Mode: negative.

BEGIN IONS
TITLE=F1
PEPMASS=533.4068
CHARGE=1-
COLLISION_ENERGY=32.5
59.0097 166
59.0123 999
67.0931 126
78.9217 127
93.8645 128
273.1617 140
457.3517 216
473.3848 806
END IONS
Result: Mass differences fit C2H4O2 to 473.3848. Ranked ion formulas (unconfirmed): C30H53N4O4- 0.13. It comes off at 271 s.

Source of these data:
Sample origin: Homo sapiens
Mass spectrometer: Thermo Q Exactive Orbitrap
Run details: method: lipidomics, negative mode; extract: MeOH:MeCN:H2O (5:3:2); material: cultured CD34+-derived reticulocytes
Title: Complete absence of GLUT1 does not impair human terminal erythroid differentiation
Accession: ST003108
